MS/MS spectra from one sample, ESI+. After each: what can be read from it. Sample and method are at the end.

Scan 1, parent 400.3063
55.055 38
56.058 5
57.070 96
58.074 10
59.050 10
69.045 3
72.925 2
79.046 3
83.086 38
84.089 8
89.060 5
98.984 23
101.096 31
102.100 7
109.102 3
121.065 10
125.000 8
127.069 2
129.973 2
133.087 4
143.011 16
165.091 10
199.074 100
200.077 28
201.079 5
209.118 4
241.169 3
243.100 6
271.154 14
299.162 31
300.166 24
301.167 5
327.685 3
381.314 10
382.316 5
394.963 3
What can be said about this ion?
Ion C22H42NO5+, likely [M+NH4]+ of C22H38O5; structure open. RT 5.5 min.

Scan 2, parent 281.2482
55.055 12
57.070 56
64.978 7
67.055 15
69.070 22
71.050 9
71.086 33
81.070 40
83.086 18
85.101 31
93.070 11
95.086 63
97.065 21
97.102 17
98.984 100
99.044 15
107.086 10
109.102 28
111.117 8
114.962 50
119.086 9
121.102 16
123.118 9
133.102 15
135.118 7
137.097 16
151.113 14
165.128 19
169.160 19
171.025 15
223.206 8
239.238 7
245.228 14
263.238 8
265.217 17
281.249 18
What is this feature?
Composition C18H33O2+; not identified further. Confidence 1.00. RT 5.6 min.
Peak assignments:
281.249: C18H33O2+ precursor
265.217: C17H29O2+
263.238: C18H31O+
245.228: C18H29+
239.238: C16H31O+
223.206: C15H27O+
169.160: C11H21O+
165.128: C11H17O+
151.113: C10H15O+
137.097: C9H13O+
135.118: C10H15+
133.102: C10H13+
123.118: C9H15+
121.102: C9H13+
119.086: C9H11+
111.117: C8H15+
109.102: C8H13+
107.086: C8H11+
99.044: C5H7O2+
97.102: C7H13+
97.065: C6H9O+
95.086: C7H11+
93.070: C7H9+
85.101: C6H13+
83.086: C6H11+
81.070: C6H9+
71.086: C5H11+
71.050: C4H7O+
69.070: C5H9+
67.055: C5H7+
57.070: C4H9+
55.055: C4H7+

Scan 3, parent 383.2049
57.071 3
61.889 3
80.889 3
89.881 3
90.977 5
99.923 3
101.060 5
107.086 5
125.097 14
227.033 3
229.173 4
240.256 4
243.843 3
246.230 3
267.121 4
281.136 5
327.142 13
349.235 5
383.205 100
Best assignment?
[M+Na]+ of C18H32O7, probably Tributyl citrate, CCCCOC(=O)CC(O)(CC(=O)OCCCC)C(=O)OCCCC. Likely class: Carboxylic acids and derivatives. Confidence 0.71. RT 5.8 min.
Peak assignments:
383.205: C18H32NaO7+ precursor
327.142: C14H24NaO7+
281.136: C13H22NaO5+
267.121: C12H20NaO5+
125.097: C8H13O+
107.086: C8H11+
101.060: C5H9O2+ from *C(=O)OCCCC
57.071: C4H9+ from *CCCC
Chance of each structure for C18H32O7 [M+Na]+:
Tributyl citrate, CCCCOC(=O)CC(O)(CC(=O)OCCCC)C(=O)OCCCC, p=0.71
other, p=0.29

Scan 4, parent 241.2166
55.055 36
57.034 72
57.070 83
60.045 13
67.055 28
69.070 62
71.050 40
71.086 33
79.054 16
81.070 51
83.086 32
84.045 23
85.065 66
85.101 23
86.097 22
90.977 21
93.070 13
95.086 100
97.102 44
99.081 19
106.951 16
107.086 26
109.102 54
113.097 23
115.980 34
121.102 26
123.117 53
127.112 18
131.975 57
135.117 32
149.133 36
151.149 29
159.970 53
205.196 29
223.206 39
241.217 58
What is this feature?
Mass differences fit H2O to 223.206, 2 H2O to 205.196. By mass alone: 151.149 C11H19+, 127.112 C8H15O+, 123.117 C9H15+, 113.097 C7H13O+, 109.102 C8H13+, 99.081 C6H11O+, 97.102 C7H13+, 95.086 C7H11+, 85.101 C6H13+, 85.065 C5H9O+, 83.086 C6H11+, 81.070 C6H9+, 71.086 C5H11+, 71.050 C4H7O+, 69.070 C5H9+, 67.055 C5H7+, 57.070 C4H9+, 57.034 C3H5O+, 55.055 C4H7+. RT 5.5 min.

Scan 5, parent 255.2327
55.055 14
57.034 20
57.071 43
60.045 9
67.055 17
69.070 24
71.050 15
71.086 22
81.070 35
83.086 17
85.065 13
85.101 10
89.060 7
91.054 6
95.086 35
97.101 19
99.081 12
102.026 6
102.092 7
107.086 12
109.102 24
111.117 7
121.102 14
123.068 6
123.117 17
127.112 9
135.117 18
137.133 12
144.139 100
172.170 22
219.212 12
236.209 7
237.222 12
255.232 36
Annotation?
Composition C16H31O2+; not identified further. Confidence 1.00. RT 5.8 min.
Peak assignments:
255.232: C16H31O2+ precursor
237.222: C16H29O+
219.212: C16H27+
137.133: C10H17+
135.117: C10H15+
127.112: C8H15O+
123.117: C9H15+
121.102: C9H13+
111.117: C8H15+
109.102: C8H13+
107.086: C8H11+
99.081: C6H11O+
97.101: C7H13+
95.086: C7H11+
91.054: C7H7+
85.101: C6H13+
85.065: C5H9O+
83.086: C6H11+
81.070: C6H9+
71.086: C5H11+
71.050: C4H7O+
69.070: C5H9+
67.055: C5H7+
57.071: C4H9+
57.034: C3H5O+
55.055: C4H7+

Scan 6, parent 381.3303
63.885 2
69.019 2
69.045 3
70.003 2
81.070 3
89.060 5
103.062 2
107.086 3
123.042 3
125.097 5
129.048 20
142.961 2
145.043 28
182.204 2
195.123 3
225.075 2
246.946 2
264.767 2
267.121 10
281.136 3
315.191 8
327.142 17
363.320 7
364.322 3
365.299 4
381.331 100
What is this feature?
Mass differences fit H2O to 363.320. By mass alone: 125.097 C8H13O+, 107.086 C8H11+, 89.060 C4H9O2+, 81.070 C6H9+, 69.045 C3H5N2+. RT 5.7 min.

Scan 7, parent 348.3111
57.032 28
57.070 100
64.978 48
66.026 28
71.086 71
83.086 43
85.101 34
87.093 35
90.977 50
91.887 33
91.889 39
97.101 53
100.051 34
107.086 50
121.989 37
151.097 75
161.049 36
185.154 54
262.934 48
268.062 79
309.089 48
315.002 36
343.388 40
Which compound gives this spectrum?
Tentative composition C19H42NO4+. RT 5.9 min.

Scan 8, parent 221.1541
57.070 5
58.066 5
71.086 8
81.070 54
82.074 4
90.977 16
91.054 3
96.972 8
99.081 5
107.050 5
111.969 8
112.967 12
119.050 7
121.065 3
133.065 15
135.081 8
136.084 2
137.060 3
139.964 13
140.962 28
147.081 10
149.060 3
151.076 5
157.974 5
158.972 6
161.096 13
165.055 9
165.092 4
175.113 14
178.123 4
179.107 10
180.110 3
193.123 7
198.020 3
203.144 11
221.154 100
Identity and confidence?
[M+H]+ of C14H20O2; best candidate, uncertain: 1-(4-ethoxyphenyl)-4-methylpentan-1-one, CCOc1ccc(C(=O)CCC(C)C)cc1. Likely class: Organooxygen compounds. Confidence 0.61. RT 5.5 min.
Peak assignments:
221.154: C14H21O2+ precursor
203.144: C14H19O+
193.123: C12H17O2+
179.107: C11H15O2+
175.113: C12H15O+
165.092: C10H13O2+
161.096: C11H13O+
151.076: C9H11O2+
149.060: C9H9O2+
147.081: C10H11O+
137.060: C8H9O2+
135.081: C9H11O+
133.065: C9H9O+
121.065: C8H9O+
119.050: C8H7O+
107.050: C7H7O+
99.081: C6H11O+
91.054: C7H7+
81.070: C6H9+
71.086: C5H11+
57.070: C4H9+
Chance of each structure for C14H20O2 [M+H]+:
1-(4-ethoxyphenyl)-4-methylpentan-1-one, CCOc1ccc(C(=O)CCC(C)C)cc1, p=0.61
other, p=0.39

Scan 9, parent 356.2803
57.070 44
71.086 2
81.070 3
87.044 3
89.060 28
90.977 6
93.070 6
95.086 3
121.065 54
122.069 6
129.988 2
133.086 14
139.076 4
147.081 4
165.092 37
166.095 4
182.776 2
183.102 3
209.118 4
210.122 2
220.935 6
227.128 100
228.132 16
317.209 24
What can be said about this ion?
[M+NH4]+ of C20H34O4, probably CC(C)(C)CC(C)(C)c1ccc(OCCOCCOCCO)cc1. Likely class: Benzene and substituted derivatives. Confidence 0.71. RT 5.5 min.
Peak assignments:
227.128: C12H19O4+ from *c1ccc(OCCOCCOCCO)cc1
165.092: C10H13O2+
121.065: C8H9O+
93.070: C7H9+
57.070: C4H9+ from *C(C)(C)C
Chance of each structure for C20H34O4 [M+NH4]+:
CC(C)(C)CC(C)(C)c1ccc(OCCOCCOCCO)cc1, p=0.71
other, p=0.29

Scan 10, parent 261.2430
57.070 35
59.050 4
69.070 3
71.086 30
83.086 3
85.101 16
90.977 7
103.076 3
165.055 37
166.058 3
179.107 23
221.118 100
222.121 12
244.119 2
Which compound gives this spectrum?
Tentative composition C15H33O3+. Some main peaks are unassigned, so the spectrum may be mixed. RT 5.5 min.

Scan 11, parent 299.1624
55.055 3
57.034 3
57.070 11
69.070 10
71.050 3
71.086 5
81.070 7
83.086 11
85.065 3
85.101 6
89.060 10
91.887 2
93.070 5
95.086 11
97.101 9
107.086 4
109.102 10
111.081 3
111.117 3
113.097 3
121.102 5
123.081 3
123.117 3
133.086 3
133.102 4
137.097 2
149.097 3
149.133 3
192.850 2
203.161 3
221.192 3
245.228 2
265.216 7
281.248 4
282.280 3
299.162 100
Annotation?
Ion C17H24NaO3+, likely [M+Na]+ of C17H24O3; structure open. Confidence 0.75. RT 5.5 min.
Peak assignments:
299.162: C17H24NaO3+ precursor
149.133: C11H17+
149.097: C10H13O+
137.097: C9H13O+
133.102: C10H13+
123.117: C9H15+
123.081: C8H11O+
121.102: C9H13+
113.097: C7H13O+
111.117: C8H15+
111.081: C7H11O+
109.102: C8H13+
107.086: C8H11+
97.101: C7H13+
95.086: C7H11+
93.070: C7H9+
85.101: C6H13+
85.065: C5H9O+
83.086: C6H11+
81.070: C6H9+
71.086: C5H11+
71.050: C4H7O+
69.070: C5H9+
57.070: C4H9+
57.034: C3H5O+
55.055: C4H7+

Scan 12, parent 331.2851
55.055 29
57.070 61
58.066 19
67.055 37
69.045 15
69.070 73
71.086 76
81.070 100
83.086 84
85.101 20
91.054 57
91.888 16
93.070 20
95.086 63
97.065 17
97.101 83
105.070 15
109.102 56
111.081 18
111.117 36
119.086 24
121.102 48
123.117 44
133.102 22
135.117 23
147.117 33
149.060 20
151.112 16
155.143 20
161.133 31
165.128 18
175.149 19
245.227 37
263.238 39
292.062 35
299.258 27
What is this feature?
[M+H]+ of C19H38O4; a weak lead is methyl 10,18-dihydroxyoctadecanoate, COC(=O)CCCCCCCCC(O)CCCCCCCCO or something close to it. Confidence 0.50. RT 5.9 min.
Peak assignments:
299.258: C18H35O3+
263.238: C18H31O+
245.227: C18H29+
175.149: C13H19+
165.128: C11H17O+
161.133: C12H17+
155.143: C10H19O+
151.112: C10H15O+
147.117: C11H15+
135.117: C10H15+
133.102: C10H13+
123.117: C9H15+
121.102: C9H13+
119.086: C9H11+
111.117: C8H15+
111.081: C7H11O+
109.102: C8H13+
105.070: C8H9+
97.101: C7H13+
97.065: C6H9O+
95.086: C7H11+
93.070: C7H9+
91.054: C7H7+
85.101: C6H13+
83.086: C6H11+
81.070: C6H9+
71.086: C5H11+
69.070: C5H9+
67.055: C5H7+
57.070: C4H9+
55.055: C4H7+
Chance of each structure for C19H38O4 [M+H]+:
methyl 9,18-dihydroxyoctadecanoate, COC(=O)CCCCCCCC(O)CCCCCCCCCO, p=0.18
methyl 10,18-dihydroxyoctadecanoate, COC(=O)CCCCCCCCC(O)CCCCCCCCO, p=0.16
methyl 9,10-dihydroxyoctadecanoate, CCCCCCCCC(O)C(O)CCCCCCCC(=O)OC, p=0.04
other, p=0.62

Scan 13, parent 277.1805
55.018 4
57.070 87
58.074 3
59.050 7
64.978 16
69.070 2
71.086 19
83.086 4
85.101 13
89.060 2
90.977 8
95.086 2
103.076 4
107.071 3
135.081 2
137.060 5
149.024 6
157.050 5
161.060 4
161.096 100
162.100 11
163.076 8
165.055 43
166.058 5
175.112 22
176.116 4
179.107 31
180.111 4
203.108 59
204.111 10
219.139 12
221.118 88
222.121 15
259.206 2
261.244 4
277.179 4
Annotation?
Ion C17H25O3+, likely [M+H]+ of C17H24O3; structure open. Confidence 0.86. RT 5.5 min.
Peak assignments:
277.179: C17H25O3+ precursor
221.118: C13H17O3+
219.139: C14H19O2+
203.108: C13H15O2+
179.107: C11H15O2+
175.112: C12H15O+
165.055: C9H9O3+
163.076: C10H11O2+
161.096: C11H13O+
161.060: C10H9O2+
149.024: C8H5O3+
137.060: C8H9O2+
85.101: C6H13+
83.086: C6H11+
71.086: C5H11+
59.050: C3H7O+
57.070: C4H9+
55.018: C3H3O+

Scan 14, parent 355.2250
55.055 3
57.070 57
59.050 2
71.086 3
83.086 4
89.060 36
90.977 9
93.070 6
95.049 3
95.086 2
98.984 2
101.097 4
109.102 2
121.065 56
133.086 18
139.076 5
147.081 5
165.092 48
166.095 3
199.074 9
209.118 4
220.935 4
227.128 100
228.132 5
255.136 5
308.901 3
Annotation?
By mass alone: 133.086 C6H13O3+, 121.065 C8H9O+, 93.070 C7H9+, 89.060 C4H9O2+, 57.070 C4H9+. Formula candidates: C16H36O6P+ 0.14. RT 5.5 min.

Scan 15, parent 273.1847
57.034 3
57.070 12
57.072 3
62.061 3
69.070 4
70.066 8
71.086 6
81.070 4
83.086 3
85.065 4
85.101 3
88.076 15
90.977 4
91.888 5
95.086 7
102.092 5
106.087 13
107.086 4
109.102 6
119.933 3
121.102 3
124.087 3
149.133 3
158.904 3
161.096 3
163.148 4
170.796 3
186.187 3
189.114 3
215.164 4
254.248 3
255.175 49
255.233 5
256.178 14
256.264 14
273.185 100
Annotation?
Mass differences fit H2O to 255.175. By mass alone: 163.148 C12H19+, 149.133 C11H17+, 124.087 C6H10N3+, 121.102 C9H13+, 109.102 C8H13+, 107.086 C8H11+, 95.086 C7H11+, 85.101 C6H13+, 85.065 C5H9O+, 83.086 C6H11+, 81.070 C6H9+, 71.086 C5H11+, 70.066 C4H8N+, 69.070 C5H9+, 62.061 C2H8NO+, 57.070 C4H9+, 57.034 C3H5O+. RT 5.6 min.

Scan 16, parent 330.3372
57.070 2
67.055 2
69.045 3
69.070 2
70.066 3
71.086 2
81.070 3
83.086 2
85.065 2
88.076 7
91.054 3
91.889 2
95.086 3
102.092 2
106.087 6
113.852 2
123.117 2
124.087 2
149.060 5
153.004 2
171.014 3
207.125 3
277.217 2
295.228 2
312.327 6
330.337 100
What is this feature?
Ion C20H44NO2+, likely [M+H]+ of C20H43NO2; structure open. Confidence 0.79. RT 5.5 min.
Peak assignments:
330.337: C20H44NO2+ precursor
312.327: C20H42NO+
123.117: C9H15+
106.087: C4H12NO2+
102.092: C5H12NO+
95.086: C7H11+
88.076: C4H10NO+
85.065: C5H9O+
83.086: C6H11+
81.070: C6H9+
71.086: C5H11+
70.066: C4H8N+
69.070: C5H9+
67.055: C5H7+
57.070: C4H9+
Chance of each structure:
2-[hexadecyl(2-hydroxyethyl)amino]ethanol, CCCCCCCCCCCCCCCCN(CCO)CCO as [M+H]+, p=0.38
eicosanoate, CCCCCCCCCCCCCCCCCCCC(=O)O as [M+NH4]+, p=0.09
other, p=0.53

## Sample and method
Instrument: Q Exactive
Sample metadata: method: Q Exactive, C18 reverse phase, positive mode; run type: blank
Study: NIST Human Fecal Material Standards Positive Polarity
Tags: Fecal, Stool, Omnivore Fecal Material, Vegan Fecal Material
